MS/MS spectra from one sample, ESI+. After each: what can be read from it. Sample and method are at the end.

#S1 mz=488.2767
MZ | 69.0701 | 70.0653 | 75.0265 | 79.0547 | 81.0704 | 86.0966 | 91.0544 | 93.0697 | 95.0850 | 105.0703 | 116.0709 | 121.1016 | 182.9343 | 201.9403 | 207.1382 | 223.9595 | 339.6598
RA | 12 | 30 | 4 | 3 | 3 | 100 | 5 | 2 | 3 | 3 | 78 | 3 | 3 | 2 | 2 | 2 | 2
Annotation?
Best ion formula, uncertain: C26H38N3O6+. Class: Carboxylic acids and derivatives. Confidence 0.88. RT = 6.9 min.
Assigned peaks: 116.0709 C5H10NO2+ | 91.0544 C7H7+ | 86.0966 C5H12N+ | 70.0653 C4H8N+ | 69.0701 C5H9+

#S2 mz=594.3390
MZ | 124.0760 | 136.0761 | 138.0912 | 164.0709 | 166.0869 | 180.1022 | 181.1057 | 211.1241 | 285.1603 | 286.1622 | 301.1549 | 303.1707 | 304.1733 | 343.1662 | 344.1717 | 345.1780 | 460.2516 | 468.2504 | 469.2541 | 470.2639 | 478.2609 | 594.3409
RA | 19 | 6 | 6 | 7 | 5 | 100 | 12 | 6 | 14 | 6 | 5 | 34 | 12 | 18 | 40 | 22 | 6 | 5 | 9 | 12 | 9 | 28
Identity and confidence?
[M+H]+ of C33H44N4O6; best candidate, uncertain: Urobilinogen, CCC1=C(C)C(Cc2[nH]c(Cc3[nH]c(CC4NC(=O)C(C)=C4CC)c(C)c3CCC(=O)O)c(CCC(=O)O)c2C)NC1=O. Class: Tetrapyrroles and derivatives. The selected precursor is its M+1 isotope peak. Confidence 0.56. RT = 6.8 min

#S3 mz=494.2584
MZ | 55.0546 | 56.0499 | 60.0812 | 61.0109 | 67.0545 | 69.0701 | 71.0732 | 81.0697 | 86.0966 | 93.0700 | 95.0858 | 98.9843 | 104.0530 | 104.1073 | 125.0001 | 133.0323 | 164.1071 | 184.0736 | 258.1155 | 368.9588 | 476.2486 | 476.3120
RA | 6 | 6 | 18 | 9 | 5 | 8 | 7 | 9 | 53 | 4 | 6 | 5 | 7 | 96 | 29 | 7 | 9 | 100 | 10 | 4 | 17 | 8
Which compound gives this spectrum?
Precursor loses H2O to 476.2486. Formula candidates: C26H40NO6S+ (87% of fragment height). Assuming C26H40NO6S+: assigned ions: 476.2486 C26H38NO5S+, 258.1155 C12H20NO3S+, 164.1071 C10H14NO+, 133.0323 C5H9O2S+, 104.1073 C5H14NO+, 104.0530 C4H10NS+, 95.0858 C7H11+, 93.0700 C7H9+, 86.0966 C5H12N+, 81.0697 C6H9+, 69.0701 C5H9+, 67.0545 C5H7+, 61.0109 C2H5S+, 60.0812 C3H10N+, 56.0499 C3H6N+, 55.0546 C4H7+. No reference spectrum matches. RT = 7.0 min

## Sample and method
Organism: Mus musculus
Acquired on: Q Exactive
Sample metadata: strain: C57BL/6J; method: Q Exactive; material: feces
Title: Hyperglycemic Gut Antibiotic Resilience
